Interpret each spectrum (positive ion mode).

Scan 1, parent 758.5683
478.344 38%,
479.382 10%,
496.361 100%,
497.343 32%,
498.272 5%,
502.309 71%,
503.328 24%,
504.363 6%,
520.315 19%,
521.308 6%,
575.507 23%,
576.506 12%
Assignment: Composition C42H81NO8P+; not identified further. A better scan would help confirm this. Eluted at 13.1 min.

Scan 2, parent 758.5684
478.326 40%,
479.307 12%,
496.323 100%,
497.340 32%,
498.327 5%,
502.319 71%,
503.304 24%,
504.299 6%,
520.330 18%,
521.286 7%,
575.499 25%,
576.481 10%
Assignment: Best ion formula, uncertain: C42H81NO8P+. A better scan would help confirm this. Eluted at 13.1 min.

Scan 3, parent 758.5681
478.393 38%,
479.366 11% <C29H52O3P+>,
496.376 100% <C25H55NO6P+>,
497.385 31%,
498.410 5% <C29H57NO3P+>,
502.374 72%,
503.341 26%,
504.335 7%,
520.348 18%,
521.311 7%,
575.552 25% <C35H76O3P+ (C7H5NO5 lost)>,
576.538 12% <C37H70NO3+ (C5H11O5P lost)>
Assignment: Tentatively the lipid PC 34:2 (C42H80NO8P, [M+H]+). A better scan would help confirm this. Confidence 0.56. Eluted at 13.2 min.

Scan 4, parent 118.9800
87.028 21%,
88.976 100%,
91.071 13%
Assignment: Reads as inorganic or metal-containing ion. A better scan would help confirm this. Confidence 0.78. Eluted at 13.2 min.

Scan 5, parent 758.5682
478.430 38%,
479.443 12% <C31H59O3+>,
496.432 100%,
497.406 29%,
498.443 5%,
502.403 69% <C28H57NO4P+>,
503.371 25%,
504.393 7%,
520.374 17% <C27H55NO6P+>,
521.368 7%,
575.601 21%,
576.565 10%
Assignment: Best ion formula, uncertain: C42H81NO8P+. A better scan would help confirm this. Confidence 0.65. Eluted at 13.2 min.

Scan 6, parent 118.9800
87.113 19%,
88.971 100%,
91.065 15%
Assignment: Reads as inorganic or metal-containing ion. A better scan would help confirm this. Confidence 0.78. Eluted at 13.2 min.

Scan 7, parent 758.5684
478.366 38% <C25H53NO5P+>,
479.359 10%,
496.338 100% <C24H51NO7P+>,
497.342 30%,
498.328 6%,
502.320 69%,
503.305 25%,
504.320 7%,
520.311 17%,
521.294 7%,
575.472 24% <C36H63O5+ (C6H18NO3P lost)>,
576.483 11%
Assignment: Best ion formula, uncertain: C42H81NO8P+. A better scan would help confirm this. Confidence 0.71. Eluted at 13.2 min.

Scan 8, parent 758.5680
478.397 39%,
479.402 12%,
496.389 100%,
497.399 33% <C26H58O6P+>,
498.363 5%,
502.380 65%,
503.371 22%,
504.388 7%,
520.366 17%,
521.325 7% <C26H50O8P+>,
575.572 23%,
576.581 9%
Assignment: Probably PC 34:2, C42H80NO8P, as [M+H]+. A better scan would help confirm this. Confidence 0.79. Eluted at 13.2 min.

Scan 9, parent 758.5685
478.339 39%,
479.336 13%,
496.332 100%,
497.334 32%,
498.477 8%,
502.310 73%,
503.287 24%,
504.316 8%,
520.322 18%,
521.297 9%,
575.501 24% <C37H67O4+ (C5H14NO4P lost)>,
576.520 10%
Assignment: Best ion formula, uncertain: C42H81NO8P+. Confidence 0.56. Eluted at 13.2 min.

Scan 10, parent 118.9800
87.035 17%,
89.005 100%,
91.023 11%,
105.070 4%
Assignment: Reads as inorganic or metal-containing ion. A better scan would help confirm this. Confidence 0.78. Eluted at 13.2 min.

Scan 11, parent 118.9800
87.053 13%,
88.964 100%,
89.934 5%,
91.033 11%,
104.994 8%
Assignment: Reads as inorganic or metal-containing ion. A better scan would help confirm this. Confidence 0.78. Eluted at 13.2 min.

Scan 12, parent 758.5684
478.388 40% <C29H52NO4+>,
479.374 12% <C29H51O5+>,
496.378 100% <C25H55NO6P+>,
497.371 33%,
498.371 4% <C28H53NO4P+>,
502.354 70% <C23H53NO8P+>,
503.360 25%,
504.375 8%,
520.340 20% <C26H51NO7P+>,
521.328 8% <C26H50O8P+>,
575.549 22% <C35H76O3P+ (C7H5NO5 lost)>,
576.537 11% <C37H70NO3+ (C5H11O5P lost)>
Assignment: Best ion formula, uncertain: C42H81NO8P+. A better scan would help confirm this. Confidence 0.77. Eluted at 13.3 min.

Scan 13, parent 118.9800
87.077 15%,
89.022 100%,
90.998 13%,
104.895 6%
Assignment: Reads as inorganic or metal-containing ion. A better scan would help confirm this. Confidence 0.78. Eluted at 13.3 min.

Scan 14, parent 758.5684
478.354 43% <C28H48NO5+>,
479.348 12% <C25H52O6P+>,
496.337 100% <C24H51NO7P+>,
497.332 32%,
502.333 69%,
503.319 23%,
504.340 9%,
520.326 19%,
521.317 7%,
575.515 25%,
576.512 10%
Assignment: Best ion formula, uncertain: C42H81NO8P+. A better scan would help confirm this. Confidence 0.52. Eluted at 13.3 min.

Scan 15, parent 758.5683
478.390 41% <C29H52NO4+>,
479.421 14% <C27H60O4P+>,
496.390 100% <C29H55NO3P+>,
497.403 33%,
498.384 7%,
502.374 74%,
503.352 25% <C27H52O6P+>,
504.374 10%,
520.380 15%,
521.349 9%,
522.385 4%,
575.563 26%,
576.547 11%,
577.594 4% <C39H77O2+ (C3H4NO6P lost)>
Assignment: Tentatively the lipid PC 34:2 (C42H80NO8P, [M+H]+). A better scan would help confirm this. Confidence 0.56. Eluted at 13.3 min.

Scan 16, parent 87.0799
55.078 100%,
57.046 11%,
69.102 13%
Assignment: Best ion formula, uncertain: C5H11O+. A better scan would help confirm this. Much of the strong signal is not assigned to this ion. Eluted at 13.3 min.

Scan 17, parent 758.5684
478.353 42% <C28H48NO5+>,
479.299 15%,
496.352 100%,
497.345 33%,
498.304 4%,
502.330 68% <C26H49NO6P+>,
503.333 24%,
504.311 9% <C25H47NO7P+>,
520.304 18% <C25H47NO8P+>,
521.255 8%,
575.490 20%,
576.474 11%,
577.525 4%
Assignment: Best ion formula, uncertain: C42H81NO8P+. A better scan would help confirm this. Confidence 0.74. Eluted at 13.3 min.

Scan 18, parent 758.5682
478.370 42%,
479.359 15%,
496.356 100% <C28H51NO4P+>,
497.363 34%,
498.414 6% <C29H56NO5+>,
502.356 68%,
503.350 28% <C27H52O6P+>,
504.389 11%,
520.329 17%,
521.323 7% <C26H50O8P+>,
522.359 4% <C26H53NO7P+>,
575.547 22% <C35H76O3P+ (C7H5NO5 lost)>,
576.528 10%,
577.513 4%
Assignment: Tentatively the lipid PC 34:2 (C42H80NO8P, [M+H]+). A better scan would help confirm this. Confidence 0.57. Eluted at 13.3 min.

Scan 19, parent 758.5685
478.372 39%,
479.364 12% <C29H52O3P+>,
496.370 100%,
497.348 33%,
498.327 4%,
502.356 68%,
503.346 25%,
504.319 11%,
520.316 19%,
521.322 8%,
575.538 23% <C38H71O3+ (C4H10NO5P lost)>,
576.505 13%,
577.531 5%,
634.525 4%
Assignment: Best ion formula, uncertain: C42H81NO8P+. A better scan would help confirm this. Confidence 0.82. Eluted at 13.3 min.

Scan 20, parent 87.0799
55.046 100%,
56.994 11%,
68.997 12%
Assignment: Best ion formula, uncertain: C5H11O+. A better scan would help confirm this. Much of the strong signal is not assigned to this ion. Eluted at 13.4 min.

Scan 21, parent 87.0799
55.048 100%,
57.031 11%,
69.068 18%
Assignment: Best ion formula, uncertain: C5H11O+. A better scan would help confirm this. Much of the strong signal is not assigned to this ion. Eluted at 13.4 min.

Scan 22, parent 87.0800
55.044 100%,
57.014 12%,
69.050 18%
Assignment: Best ion formula, uncertain: C5H11O+. A better scan would help confirm this. Much of the strong signal is not assigned to this ion. Eluted at 13.4 min.

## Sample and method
Sample origin: Homo sapiens
Acquired on: LTQ Orbitrap Velos (Thermo Scientific)
Material: maternal plasma
Title: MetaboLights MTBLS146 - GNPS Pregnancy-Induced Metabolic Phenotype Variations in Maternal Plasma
